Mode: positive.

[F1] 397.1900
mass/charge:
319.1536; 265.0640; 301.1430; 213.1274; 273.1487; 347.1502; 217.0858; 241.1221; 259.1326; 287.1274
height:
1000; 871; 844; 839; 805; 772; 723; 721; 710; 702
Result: Reads as calcium adduct ion (CaC16H36NO5Cl+). Confidence 0.63. Retention time: 7.1 min.

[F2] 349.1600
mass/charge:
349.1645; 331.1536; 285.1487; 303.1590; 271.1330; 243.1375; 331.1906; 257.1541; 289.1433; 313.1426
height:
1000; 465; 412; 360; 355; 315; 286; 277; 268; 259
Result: Reads as calcium adduct ion (CaC14H31NO4S+). Confidence 0.60. Retention time: 6.9 min.

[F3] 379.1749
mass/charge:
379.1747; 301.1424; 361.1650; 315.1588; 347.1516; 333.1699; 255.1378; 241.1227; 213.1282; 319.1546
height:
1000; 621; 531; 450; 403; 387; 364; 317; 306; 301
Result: Ion C20H27O7+, likely [M+H]+ of C20H26O7; structure open. Confidence 0.89. Retention time: 7.0 min.
Peak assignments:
- m/z 213.1282 C15H17O+
- m/z 241.1227 C16H17O2+
- m/z 255.1378 C17H19O2+
- m/z 315.1588 C19H23O4+ loss of CH2O2 + H2O
- m/z 319.1546 C18H23O5+ loss of C2H4O2
- m/z 333.1699 C19H25O5+ loss of CH2O2
- m/z 361.1650 C20H25O6+ loss of H2O
- m/z 379.1747 C20H27O7+ precursor

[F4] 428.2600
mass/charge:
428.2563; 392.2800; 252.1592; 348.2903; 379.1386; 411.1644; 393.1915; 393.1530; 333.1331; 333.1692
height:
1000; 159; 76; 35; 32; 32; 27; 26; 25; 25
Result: Not annotated. Retention time: 6.9 min.

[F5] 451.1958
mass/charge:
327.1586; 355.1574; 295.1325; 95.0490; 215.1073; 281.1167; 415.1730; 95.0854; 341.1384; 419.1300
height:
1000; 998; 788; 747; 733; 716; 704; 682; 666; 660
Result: Ion formula probably C23H31O9+. Class: Prenol lipids. Confidence 0.84. Retention time: 7.0 min.
Peak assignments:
- m/z 95.0490 C6H7O+
- m/z 95.0854 C7H11+
- m/z 215.1073 C14H15O2+
- m/z 327.1586 C20H23O4+
- m/z 341.1384 C20H21O5+

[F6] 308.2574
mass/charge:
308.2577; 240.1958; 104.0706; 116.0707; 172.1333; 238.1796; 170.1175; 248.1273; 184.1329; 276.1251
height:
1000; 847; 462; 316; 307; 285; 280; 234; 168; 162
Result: Ion formula probably C19H34NO2+. Confidence 0.80. Retention time: 7.0 min.
Peak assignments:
- m/z 104.0706 C4H10NO2+
- m/z 116.0707 C5H10NO2+
- m/z 170.1175 C9H16NO2+
- m/z 172.1333 C9H18NO2+
- m/z 184.1329 C10H18NO2+
- m/z 238.1796 C14H24NO2+ loss of C5H10
- m/z 240.1958 C14H26NO2+ loss of C5H8
- m/z 308.2577 C19H34NO2+ precursor

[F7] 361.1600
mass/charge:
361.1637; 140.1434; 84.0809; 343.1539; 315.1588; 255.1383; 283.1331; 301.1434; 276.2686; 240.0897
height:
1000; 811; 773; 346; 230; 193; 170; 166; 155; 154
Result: Reads as calcium adduct ion (CaC15H31NO4S+). Confidence 0.52. Retention time: 7.0 min.

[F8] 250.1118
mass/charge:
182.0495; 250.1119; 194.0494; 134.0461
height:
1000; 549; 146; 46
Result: [M+H]+ of C11H15N5S; best candidate, uncertain: N-(3-methylbut-2-enyl)-2-methylsulfanyl-7H-purin-6-amine, CSc1nc(NCC=C(C)C)c2[nH]cnc2n1. Confidence 0.61. Retention time: 7.1 min.
Candidates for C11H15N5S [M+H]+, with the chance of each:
- 0.61 N-(3-methylbut-2-enyl)-2-methylsulfanyl-7H-purin-6-amine, CSc1nc(NCC=C(C)C)c2[nH]cnc2n1
- 0.39 none of these
Peak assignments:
- m/z 134.0461 C5H4N5+
- m/z 182.0495 C6H8N5S+ loss of C5H8
- m/z 194.0494 C7H8N5S+ loss of C4H8
- m/z 250.1119 C11H16N5S+ precursor

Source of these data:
Source given for the study: environmental samples
Instrument: Q Exactive
Material: seawater dissolved organic matter
Method: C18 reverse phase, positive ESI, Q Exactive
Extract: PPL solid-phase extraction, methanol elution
Latitude and longitude as deposited: 34.85 N, 121.55 W
Project: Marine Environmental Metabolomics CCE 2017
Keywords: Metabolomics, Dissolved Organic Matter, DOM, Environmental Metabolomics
